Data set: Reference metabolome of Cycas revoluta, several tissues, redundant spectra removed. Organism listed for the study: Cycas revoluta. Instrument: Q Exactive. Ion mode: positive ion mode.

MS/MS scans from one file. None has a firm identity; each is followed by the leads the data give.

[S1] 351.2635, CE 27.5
70.041  2
122.036  5
137.060  100 <C8H9O2+>
182.154  3
306.205  6
Result: Best ion formula, uncertain: C20H35N2O3+. Estimated probability 0.63.
Candidates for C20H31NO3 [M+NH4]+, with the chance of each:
0.14 N-[(4-hydroxy-3-methoxyphenyl)methyl]dodec-9-enamide, CCC=CCCCCCCCC(=O)NCc1ccc(O)c(OC)c1
0.10 N-[(4-ethoxy-3-methoxyphenyl)methyl]-8-methylnon-6-enamide, CCOc1ccc(CNC(=O)CCCCC=CC(C)C)cc1OC
0.76 other

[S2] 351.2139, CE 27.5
55.055  1 <C4H7+>
67.055  1 <C5H7+>
79.055  1 <C6H7+>
80.099  1
81.070  1 <C6H9+>
81.948  1
251.126  1 <C12H20NaO4+>
259.730  1
277.177  1 <C15H26NaO3+>
351.214  100 <C18H32NaO5+ precursor>
Result: Best ion formula, uncertain: C18H32NaO5+. This spectrum alone may not be enough to confirm it. Estimated probability 0.60.

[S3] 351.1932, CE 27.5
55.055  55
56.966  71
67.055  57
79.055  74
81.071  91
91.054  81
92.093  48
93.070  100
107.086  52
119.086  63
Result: By mass alone: 119.086 C9H11+, 107.086 C8H11+, 93.070 C7H9+, 91.054 C7H7+, 81.071 C6H9+, 79.055 C6H7+, 67.055 C5H7+. Possible markers: 91.054 (benzyl or tropylium). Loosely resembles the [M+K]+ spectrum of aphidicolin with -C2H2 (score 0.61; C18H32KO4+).

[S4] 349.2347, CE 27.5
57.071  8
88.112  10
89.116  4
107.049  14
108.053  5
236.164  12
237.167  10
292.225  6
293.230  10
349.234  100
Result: By mass alone: 107.049 C7H7O+, 88.112 C5H14N+.

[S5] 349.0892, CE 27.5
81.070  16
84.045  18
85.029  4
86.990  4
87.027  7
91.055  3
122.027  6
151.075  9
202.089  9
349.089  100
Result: By mass alone: 91.055 C7H7+, 85.029 C4H5O2+, 84.045 C4H6NO+, 81.070 C6H9+. Possible markers: 91.055 (benzyl or tropylium), 84.045 (glutamate or glutamine fragment). Formula candidates: C13H21N2O5S2+ (89% of fragment height).

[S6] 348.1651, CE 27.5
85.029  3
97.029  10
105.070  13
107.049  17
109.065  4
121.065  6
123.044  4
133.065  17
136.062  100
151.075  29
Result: Best ion formula, uncertain: C15H26NO8+.

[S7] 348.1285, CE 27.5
69.034  4
85.029  10 <C4H5O2+>
97.029  12 <C5H5O2+>
105.070  5 <C8H9+>
123.044  67 <C7H7O2+>
133.065  7 <C9H9O+>
136.062  100
151.039  10 <C8H7O3+>
151.075  9 <C9H11O2+>
169.049  14 <C8H9O4+>
Result: Likely formula C14H18O9 ([M+NH4]+, ion C14H22NO9+). Estimated probability 0.97.
Candidates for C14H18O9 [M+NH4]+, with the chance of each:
0.44 O=C(O)Cc1ccc(O)cc1OC1OC(CO)C(O)C(O)C1O
0.17 Phenylacetic acid + 2O, O-Hex, O=C(O)Cc1cc(O)ccc1OC1OC(CO)C(O)C(O)C1O
0.05 O=C(O)Cc1ccc(O)c(OC2OC(CO)C(O)C(O)C2O)c1
0.34 other

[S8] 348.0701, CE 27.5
97.029  9 <C5H5O2+>
136.062  100 <C5H6N5+ protonated adenine>
348.070  4 <C10H15N5O7P+ precursor>
Result: [M+H]+ of C10H14N5O7P, probably adenosine 5'-monophosphate, Nc1ncnc2c1ncn2C1OC(COP(=O)(O)O)C(O)C1O. Likely class: Purine nucleotides. Estimated probability 0.79.
Candidates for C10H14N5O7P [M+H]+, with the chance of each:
0.79 adenosine 5'-monophosphate, Nc1ncnc2c1ncn2C1OC(COP(=O)(O)O)C(O)C1O
0.05 2'-Adenylic acid, Nc1ncnc2c1ncn2C1OC(CO)C(O)C1OP(=O)(O)O
0.04 3'-AMP, Nc1ncnc2c1ncn2C1OC(CO)C(OP(=O)(O)O)C1O
0.03 7-(5-O-phosphono-ribofuranosyl)-7H-purin-2-amine, N=c1nc2ncn(C3OC(COP(=O)(O)O)C(O)C3O)c2c[nH]1
0.09 other
